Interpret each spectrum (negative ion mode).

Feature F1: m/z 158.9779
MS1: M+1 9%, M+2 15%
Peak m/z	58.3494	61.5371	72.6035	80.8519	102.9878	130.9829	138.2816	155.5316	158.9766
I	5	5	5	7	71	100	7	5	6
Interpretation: Likely magnesium adduct ion: MgC3H3O6-. A better scan would help confirm this. Eluted at 184 s. Energy setting: 57.

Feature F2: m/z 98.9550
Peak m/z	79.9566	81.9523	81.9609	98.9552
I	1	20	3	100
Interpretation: Reads as inorganic or metal-containing ion. A better scan would help confirm this. Eluted at 185 s. Energy setting: 57.

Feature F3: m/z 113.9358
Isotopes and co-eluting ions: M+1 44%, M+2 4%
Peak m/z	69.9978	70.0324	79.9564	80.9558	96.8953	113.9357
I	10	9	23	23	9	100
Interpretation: Reads as inorganic or metal-containing ion. Eluted at 185 s. Energy setting: 57.

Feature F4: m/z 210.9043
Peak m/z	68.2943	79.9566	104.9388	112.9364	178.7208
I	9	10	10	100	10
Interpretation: Reads as inorganic or metal-containing ion. Eluted at 185 s. Energy setting: 57.

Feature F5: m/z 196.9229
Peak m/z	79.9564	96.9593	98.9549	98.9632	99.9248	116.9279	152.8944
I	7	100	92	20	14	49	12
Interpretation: Reads as inorganic or metal-containing ion. Eluted at 185 s. Energy setting: 57.

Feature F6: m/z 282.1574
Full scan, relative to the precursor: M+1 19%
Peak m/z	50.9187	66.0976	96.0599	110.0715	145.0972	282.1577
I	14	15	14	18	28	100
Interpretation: Likely formula C12H21N5O3 ([M-H]-, ion C12H20N5O3-). Class: Carboxylic acids and derivatives. A better scan would help confirm this. Eluted at 186 s. Energy setting: 57.
Possible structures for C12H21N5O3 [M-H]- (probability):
  16% Histidinyl-Lysine, NCCCCC(NC(=O)C(N)Cc1c[nH]cn1)C(=O)O
  3% lysylhistidine, NCCCCC(N)C(=O)NC(Cc1cnc[nH]1)C(=O)O
  81% none of these
Peaks:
  282.1577: precursor
  145.0972: C6H13N2O2-
  110.0715: C5H8N3-

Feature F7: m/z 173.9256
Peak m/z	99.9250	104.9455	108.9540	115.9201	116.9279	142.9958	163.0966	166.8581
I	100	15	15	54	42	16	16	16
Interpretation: Reads as metal adduct ion. Eluted at 186 s. Energy setting: 57.

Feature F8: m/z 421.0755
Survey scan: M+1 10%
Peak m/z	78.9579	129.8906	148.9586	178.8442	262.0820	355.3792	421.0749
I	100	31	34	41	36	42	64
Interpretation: The ion is C12H22O14P-. A better scan would help confirm this. Eluted at 186 s. Energy setting: 57.

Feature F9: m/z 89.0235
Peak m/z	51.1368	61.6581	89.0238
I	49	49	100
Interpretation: Tentative composition C3H5O3-. May be an in-source fragment. Eluted at 186 s. Energy setting: 57.

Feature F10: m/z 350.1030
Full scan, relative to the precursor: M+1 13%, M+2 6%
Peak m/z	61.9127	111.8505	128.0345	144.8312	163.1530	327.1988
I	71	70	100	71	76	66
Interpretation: Tentative composition C20H16NO5-. A better scan would help confirm this. Some main peaks are unassigned, so the spectrum may be mixed. Eluted at 186 s. Energy setting: 57.

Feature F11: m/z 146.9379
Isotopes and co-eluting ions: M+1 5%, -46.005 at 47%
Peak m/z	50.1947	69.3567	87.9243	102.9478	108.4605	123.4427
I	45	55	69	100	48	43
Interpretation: Likely iron adduct ion: FeC2H3O4-. Eluted at 187 s. Energy setting: 57.

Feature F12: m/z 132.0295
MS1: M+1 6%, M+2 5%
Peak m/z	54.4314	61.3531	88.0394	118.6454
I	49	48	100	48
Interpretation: The ion is C4H6NO4-. A better scan would help confirm this. Some main peaks are unassigned, so the spectrum may be mixed. Eluted at 187 s. Energy setting: 57.

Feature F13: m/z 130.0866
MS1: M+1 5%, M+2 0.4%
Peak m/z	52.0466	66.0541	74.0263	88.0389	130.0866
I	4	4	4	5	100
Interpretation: Tentative composition C6H12NO2-. Eluted at 188 s. Energy setting: 57.

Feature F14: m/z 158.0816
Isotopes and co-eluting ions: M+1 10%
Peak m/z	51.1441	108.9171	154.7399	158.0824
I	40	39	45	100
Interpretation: Tentative composition C7H12NO3-. A better scan would help confirm this. Some main peaks are unassigned, so the spectrum may be mixed. Eluted at 189 s. Energy setting: 57.

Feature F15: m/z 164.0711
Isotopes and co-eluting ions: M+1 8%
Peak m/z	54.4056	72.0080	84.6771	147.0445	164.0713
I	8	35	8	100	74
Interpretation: Phenylalanine, NC(Cc1ccccc1)C(=O)O; C9H11NO2, [M-H]-. No standard was run. Class: Carboxylic acids and derivatives. Eluted at 189 s. Energy setting: 57.
Possible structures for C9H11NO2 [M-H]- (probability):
  97% Phenylalanine, NC(Cc1ccccc1)C(=O)O
  3% none of these
Peaks:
  164.0713: precursor
  147.0445: C9H7O2-
  72.0080: C2H2NO2-

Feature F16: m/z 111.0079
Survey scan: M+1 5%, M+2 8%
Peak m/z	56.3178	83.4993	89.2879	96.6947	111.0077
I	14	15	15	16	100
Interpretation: The ion is C5H3O3-. A better scan would help confirm this. Eluted at 189 s. Energy setting: 57.

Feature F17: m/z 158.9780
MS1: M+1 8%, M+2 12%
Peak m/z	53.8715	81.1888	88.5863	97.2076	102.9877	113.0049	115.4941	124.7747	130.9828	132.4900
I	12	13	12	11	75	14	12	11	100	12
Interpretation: Likely magnesium adduct ion: MgC3H3O6-. A better scan would help confirm this. Eluted at 189 s. Energy setting: 57.

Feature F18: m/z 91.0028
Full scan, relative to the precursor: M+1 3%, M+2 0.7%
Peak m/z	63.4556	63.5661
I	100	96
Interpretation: Tentative composition C2H3O4-. May be an in-source fragment. Some main peaks are unassigned, so the spectrum may be mixed. Eluted at 189 s. Energy setting: 57.

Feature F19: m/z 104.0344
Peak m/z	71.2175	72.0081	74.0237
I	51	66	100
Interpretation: [M-H]- of C3H7NO3, probably SERINE, NC(CO)C(=O)O. Class: Carboxylic acids and derivatives. A better scan would help confirm this. Eluted at 190 s. Energy setting: 57.
Possible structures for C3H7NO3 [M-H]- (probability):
  86% SERINE, NC(CO)C(=O)O
  14% none of these
Peaks:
  74.0237: C2H4NO2- glycinate
  72.0081: C2H2NO2-

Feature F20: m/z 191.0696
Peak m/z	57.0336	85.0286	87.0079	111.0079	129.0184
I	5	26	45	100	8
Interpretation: Formula candidates: C11H11O3- (69% of fragment height). If right, neutral C11H12O3, [M-H]-. Under C11H11O3-: fragment formulas: 111.0079 C5H3O3-, 87.0079 C3H3O3-, 85.0286 C4H5O2-, 57.0336 C3H5O-. The spectrum may be mixed. Eluted at 190 s. Energy setting: 57.

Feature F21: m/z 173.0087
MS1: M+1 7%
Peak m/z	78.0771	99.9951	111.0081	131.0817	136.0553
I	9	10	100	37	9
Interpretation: Likely formula C6H6O6 ([M-H]-, ion C6H5O6-). Eluted at 190 s. Energy setting: 57.
Possible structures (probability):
  26% 3,4,5-trihydroxy-2H-pyran-2-carboxylic acid, O=C(O)C1OC=C(O)C(O)=C1O as [M-H]-
  9% Citric acid, O=C(O)CC(O)(CC(=O)O)C(=O)O as [M-H-H2O]-
  65% none of these
Peaks:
  111.0081: C5H3O3-

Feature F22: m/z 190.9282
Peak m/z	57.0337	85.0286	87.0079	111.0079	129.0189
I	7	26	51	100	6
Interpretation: Reads as inorganic or metal-containing ion. A better scan would help confirm this. The spectrum may be mixed. Eluted at 191 s. Energy setting: 57.

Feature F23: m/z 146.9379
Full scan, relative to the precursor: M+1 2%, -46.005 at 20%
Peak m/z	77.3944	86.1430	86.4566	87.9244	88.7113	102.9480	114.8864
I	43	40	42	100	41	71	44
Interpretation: Likely iron adduct ion: FeC2H3O4-. A better scan would help confirm this. Eluted at 191 s. Energy setting: 57.

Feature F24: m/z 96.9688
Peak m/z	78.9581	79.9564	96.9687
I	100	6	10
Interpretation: Tentative composition CH2ClO3-. A better scan would help confirm this. Eluted at 191 s. Energy setting: 57.
Peaks:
  96.9687: precursor
  78.9581: CClO2-

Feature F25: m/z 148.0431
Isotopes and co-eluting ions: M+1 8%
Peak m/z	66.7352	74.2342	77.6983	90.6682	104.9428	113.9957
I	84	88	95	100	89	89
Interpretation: Tentative composition C5H8NO4-. What was isolated is the M+2 isotope of that ion. Eluted at 191 s. Energy setting: 57.

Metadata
Acquired on: Thermo Q Exactive HF hybrid Orbitrap
This injection: dose: 20 µM; material: bacterial growth medium; run type: medium control; medium: Brain Heart Infusion; treatment: PicrotinPicrotoxinin; chromatography: HILIC; ACQUITY UPLC BEH Amide (150 x 2.1mm,1.7um)
Study: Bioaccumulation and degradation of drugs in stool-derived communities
